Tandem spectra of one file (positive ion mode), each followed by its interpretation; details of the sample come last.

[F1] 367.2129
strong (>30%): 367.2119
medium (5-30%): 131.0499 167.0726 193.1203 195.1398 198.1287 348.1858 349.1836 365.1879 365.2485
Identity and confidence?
Unassigned. RT 3.7 min.

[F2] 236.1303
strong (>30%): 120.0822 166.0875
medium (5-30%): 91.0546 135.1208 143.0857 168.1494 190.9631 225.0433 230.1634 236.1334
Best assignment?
Fragment formulas: 166.0875 C9H12NO2+, 143.0857 C11H11+, 120.0822 C8H10N+, 91.0546 C7H7+. Tentatively Phe-C4:0, CCCC(=O)NC(Cc1ccccc1)C(=O)O or a related isomer (C13H17NO3, [M+H]+). Class: Carboxylic acids and derivatives. RT 3.8 min.
Chance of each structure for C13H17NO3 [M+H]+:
  Phe-C4:0, CCCC(=O)NC(Cc1ccccc1)C(=O)O, p=0.22
  2-(2-methylpropanoylamino)-3-phenylpropanoic acid, CC(C)C(=O)NC(Cc1ccccc1)C(=O)O, p=0.07
  not listed, p=0.71

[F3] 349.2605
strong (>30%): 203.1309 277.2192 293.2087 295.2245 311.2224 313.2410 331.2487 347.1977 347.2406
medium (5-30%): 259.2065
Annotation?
Losses from the precursor: H2O to 331.2487, 2 H2O to 313.2410. Peaks explained: 331.2487 C18H35O5+, 313.2410 C18H33O4+. Best ion formula, uncertain: C18H37O6+. RT 3.7 min.

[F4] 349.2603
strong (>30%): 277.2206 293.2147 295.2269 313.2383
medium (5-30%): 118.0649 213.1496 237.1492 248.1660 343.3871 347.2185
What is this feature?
Losses from the precursor: 2 H2O to 313.2383. Main product ions: 313.2383 C18H33O4+, 295.2269 C18H31O3+. Best ion formula, uncertain: C18H37O6+. Much of the strong signal is not assigned to this ion. RT 3.7 min.

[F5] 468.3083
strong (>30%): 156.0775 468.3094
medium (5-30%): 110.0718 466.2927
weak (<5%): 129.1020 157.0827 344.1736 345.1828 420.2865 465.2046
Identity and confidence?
Best ion formula, uncertain: C24H42N3O6+. RT 3.8 min.

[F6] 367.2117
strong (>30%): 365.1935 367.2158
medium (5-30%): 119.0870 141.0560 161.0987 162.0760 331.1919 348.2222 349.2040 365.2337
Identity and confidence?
Losses from the precursor: 2 H2O to 331.1919. Small ions: 119.0870 C9H11+. RT 3.7 min.

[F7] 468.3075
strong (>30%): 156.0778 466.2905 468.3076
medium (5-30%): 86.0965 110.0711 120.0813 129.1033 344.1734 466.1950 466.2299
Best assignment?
Best ion formula, uncertain: C24H42N3O6+. A better scan would help confirm this. RT 3.7 min.

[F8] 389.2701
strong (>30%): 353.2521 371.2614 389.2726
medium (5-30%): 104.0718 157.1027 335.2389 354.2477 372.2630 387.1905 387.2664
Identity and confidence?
Losses from the precursor: H2O to 371.2614, 3 H2O to 335.2389. Small ions: 157.1027 C12H13+, 104.0718 C4H10NO2+. RT 3.8 min.

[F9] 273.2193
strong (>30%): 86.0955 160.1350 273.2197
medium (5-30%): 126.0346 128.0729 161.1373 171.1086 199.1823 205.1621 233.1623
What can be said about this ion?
Best ion formula, uncertain: C14H29N2O3+. A better scan would help confirm this. RT 3.6 min.

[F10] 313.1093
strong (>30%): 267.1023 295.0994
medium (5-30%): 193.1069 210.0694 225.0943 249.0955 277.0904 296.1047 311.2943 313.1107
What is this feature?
Losses from the precursor: H2O to 295.0994, 2 H2O to 277.0904. The ion is C18H17O5+. A better scan would help confirm this. RT 3.4 min.

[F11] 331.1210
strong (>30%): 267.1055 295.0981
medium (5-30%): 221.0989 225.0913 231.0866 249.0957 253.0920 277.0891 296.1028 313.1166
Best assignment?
Losses from the precursor: 3 H2O to 277.0891, CH2O2 + H2O to 267.1055. Best ion formula, uncertain: C18H19O6+. A better scan would help confirm this. RT 3.4 min.

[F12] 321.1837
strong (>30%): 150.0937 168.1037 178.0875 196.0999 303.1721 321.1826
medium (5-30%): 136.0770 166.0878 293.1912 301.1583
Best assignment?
Losses from the precursor: H2O to 303.1721, CO to 293.1912. Peaks explained: 178.0875 C10H12NO2+, 168.1037 C9H14NO2+. C17H25N2O4+; most likely C17H24N2O4 as [M+H]+. No structure assigned. RT 3.8 min.

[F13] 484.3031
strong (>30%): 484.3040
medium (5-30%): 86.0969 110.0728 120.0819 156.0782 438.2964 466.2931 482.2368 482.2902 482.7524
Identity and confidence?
Losses from the precursor: H2O to 466.2931, CH2O2 to 438.2964. Small ions: 120.0819 C8H10N+, 86.0969 C5H12N+. Possible markers: 120.0819 (phenylalanine immonium), 86.0969 (leucine or isoleucine immonium). Candidate ion formulas, none certain: C24H42N3O7+ 0.48. RT 3.6 min.

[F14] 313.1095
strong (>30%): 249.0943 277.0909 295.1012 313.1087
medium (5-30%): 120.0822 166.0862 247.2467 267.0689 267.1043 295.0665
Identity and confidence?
Losses from the precursor: H2O to 295.1012, CH2O2 to 267.1043, C2H6O to 267.0689, CH2O2 + H2O to 249.0943. Small ions: 120.0822 C8H10N+. Possible markers: 120.0822 (phenylalanine immonium). RT 3.4 min.

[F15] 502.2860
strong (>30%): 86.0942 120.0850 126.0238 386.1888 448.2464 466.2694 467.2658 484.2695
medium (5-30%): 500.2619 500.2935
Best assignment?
Fragment formulas: 126.0238 C2H8NO3S+, 120.0850 C5H14NS+. Best ion formula, uncertain: C25H44NO7S+. RT 3.4 min.

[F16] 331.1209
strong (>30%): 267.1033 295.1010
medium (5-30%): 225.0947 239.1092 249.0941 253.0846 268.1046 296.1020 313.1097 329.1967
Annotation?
Losses from the precursor: H2O to 313.1097, 2 H2O to 295.1010, CH2O2 + H2O to 267.1033. Best ion formula, uncertain: C18H19O6+. A better scan would help confirm this. RT 3.4 min.

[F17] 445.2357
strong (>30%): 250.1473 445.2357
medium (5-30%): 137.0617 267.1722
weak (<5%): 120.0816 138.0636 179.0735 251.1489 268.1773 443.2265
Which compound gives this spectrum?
Assigned ions: 267.1722 C14H23N2O3+, 137.0617 C8H9O2+, 120.0816 C8H10N+. Tentatively JBIR-94, COc1cc(CCC(=O)NCCCCNC(=O)CCc2ccc(O)c(OC)c2)ccc1O (C24H32N2O6, [M+H]+). Class: Phenols. RT 3.4 min.
Chance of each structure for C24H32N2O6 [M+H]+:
  JBIR-94, COc1cc(CCC(=O)NCCCCNC(=O)CCc2ccc(O)c(OC)c2)ccc1O, p=0.64
  not listed, p=0.36

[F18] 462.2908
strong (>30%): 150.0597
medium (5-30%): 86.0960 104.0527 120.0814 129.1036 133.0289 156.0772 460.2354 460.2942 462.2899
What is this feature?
Small ions: 129.1036 C6H13N2O+, 120.0814 C8H10N+, 86.0960 C5H12N+. Possible markers: 86.0960 (leucine or isoleucine immonium). RT 3.6 min.

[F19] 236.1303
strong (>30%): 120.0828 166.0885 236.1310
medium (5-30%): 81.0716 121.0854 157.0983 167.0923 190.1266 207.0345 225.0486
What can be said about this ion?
C13H18NO3+; most likely C13H17NO3 as [M+H]+. No structure assigned. RT 3.7 min.

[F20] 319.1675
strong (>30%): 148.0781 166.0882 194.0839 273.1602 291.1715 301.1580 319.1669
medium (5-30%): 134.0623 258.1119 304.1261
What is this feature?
Losses from the precursor: H2O to 301.1580, CO to 291.1715. C17H23N2O4+; most likely C17H22N2O4 as [M+H]+. No structure assigned. A better scan would help confirm this. RT 3.6 min.
Chance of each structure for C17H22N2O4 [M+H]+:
  CCc1c(Cc2[nH]c(C(=O)O)c(C)c2CC)[nH]c(C(=O)O)c1C, p=0.11
  not listed, p=0.89

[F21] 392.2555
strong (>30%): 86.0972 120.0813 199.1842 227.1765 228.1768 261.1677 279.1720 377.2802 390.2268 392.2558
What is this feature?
Peaks explained: 279.1720 C15H23N2O3+, 227.1765 C12H23N2O2+, 120.0813 C8H10N+, 86.0972 C5H12N+. Best ion formula, uncertain: C21H34N3O4+. RT 3.4 min.
Chance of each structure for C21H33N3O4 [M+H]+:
  Leu-Leu-Phe, CC(C)CC(N)C(=O)NC(CC(C)C)C(=O)NC(Cc1ccccc1)C(=O)O, p=0.14
  Leu-Ile-Phe, CCC(C)C(NC(=O)C(N)CC(C)C)C(=O)NC(Cc1ccccc1)C(=O)O, p=0.05
  Ile-Leu-Phe, CCC(C)C(N)C(=O)NC(CC(C)C)C(=O)NC(Cc1ccccc1)C(=O)O, p=0.05
  Leu-Phe-Leu, CC(C)CC(N)C(=O)NC(Cc1ccccc1)C(=O)NC(CC(C)C)C(=O)O, p=0.05
  Ile-Ile-Phe, CCC(C)C(N)C(=O)NC(C(=O)NC(Cc1ccccc1)C(=O)O)C(C)CC, p=0.04
  not listed, p=0.67

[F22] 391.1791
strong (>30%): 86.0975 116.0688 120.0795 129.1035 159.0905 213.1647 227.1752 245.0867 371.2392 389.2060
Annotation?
Best ion formula, uncertain: C22H23N4O3+. A better scan would help confirm this. RT 3.3 min.

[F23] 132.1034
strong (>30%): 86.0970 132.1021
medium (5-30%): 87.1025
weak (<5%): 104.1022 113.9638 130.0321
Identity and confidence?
Losses from the precursor: CH2O2 to 86.0970. Tentatively Leucine, CC(C)CC(N)C(=O)O or a related isomer (C6H13NO2, [M+H]+). Class: Carboxylic acids and derivatives. RT 3.3 min.
Chance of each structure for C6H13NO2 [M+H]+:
  Leucine, CC(C)CC(N)C(=O)O, p=0.61
  Isoleucine, CCC(C)C(N)C(=O)O, p=0.07
  not listed, p=0.32

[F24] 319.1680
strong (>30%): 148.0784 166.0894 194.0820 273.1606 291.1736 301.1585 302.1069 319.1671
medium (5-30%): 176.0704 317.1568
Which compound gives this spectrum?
Losses from the precursor: H2O to 301.1585, CO to 291.1736. Best ion formula, uncertain: C17H23N2O4+. A better scan would help confirm this. RT 3.6 min.

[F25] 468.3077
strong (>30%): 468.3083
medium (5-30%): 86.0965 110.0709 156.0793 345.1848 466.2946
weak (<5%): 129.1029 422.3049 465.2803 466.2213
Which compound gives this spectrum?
Losses from the precursor: CH2O2 to 422.3049. Best ion formula, uncertain: C24H42N3O6+. A better scan would help confirm this. RT 3.8 min.

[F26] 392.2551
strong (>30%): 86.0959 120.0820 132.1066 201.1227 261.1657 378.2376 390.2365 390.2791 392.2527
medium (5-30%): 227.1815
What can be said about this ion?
Fragment formulas: 261.1657 C20H21+, 227.1815 C17H23+, 120.0820 C8H10N+, 86.0959 C5H12N+. Best ion formula, uncertain: C21H34N3O4+. RT 3.5 min.

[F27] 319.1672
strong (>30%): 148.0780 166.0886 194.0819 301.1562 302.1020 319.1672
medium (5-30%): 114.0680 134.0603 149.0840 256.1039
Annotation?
Losses from the precursor: H2O to 301.1562. Assigned ions: 301.1562 C17H21N2O3+, 194.0819 C10H12NO3+, 134.0603 C8H8NO+. C17H23N2O4+; most likely C17H22N2O4 as [M+H]+. No structure assigned. RT 3.6 min.

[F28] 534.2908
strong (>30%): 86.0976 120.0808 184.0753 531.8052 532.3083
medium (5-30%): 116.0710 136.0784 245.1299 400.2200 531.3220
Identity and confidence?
Small ions: 116.0710 C5H10NO2+, 86.0976 C5H12N+. RT 3.4 min.

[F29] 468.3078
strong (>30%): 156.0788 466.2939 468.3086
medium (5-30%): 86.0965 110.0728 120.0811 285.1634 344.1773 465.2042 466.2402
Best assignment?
Best ion formula, uncertain: C24H42N3O6+. A better scan would help confirm this. RT 3.7 min.

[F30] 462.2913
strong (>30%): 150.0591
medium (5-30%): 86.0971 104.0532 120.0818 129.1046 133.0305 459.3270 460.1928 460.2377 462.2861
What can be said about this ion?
Best ion formula, uncertain: C23H41N3NaO5+. Another ion of the same compound would help confirm this. Much of the strong signal is not assigned to this ion. RT 3.7 min.

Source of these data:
Organism: Mus musculus
Acquired on: maXis
Study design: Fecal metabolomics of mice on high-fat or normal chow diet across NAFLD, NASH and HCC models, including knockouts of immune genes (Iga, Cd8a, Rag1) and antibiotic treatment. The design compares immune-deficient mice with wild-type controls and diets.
Health: NASH, adenomas, CD8KO
Genotype: Cd8a knockout
Strain: C57Bl/6
Extract: ethanol-water (9:1)
Method: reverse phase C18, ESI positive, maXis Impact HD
Time: 11 months
Material: feces
Treatment: normal chow diet
Antibiotics: none
Dataset: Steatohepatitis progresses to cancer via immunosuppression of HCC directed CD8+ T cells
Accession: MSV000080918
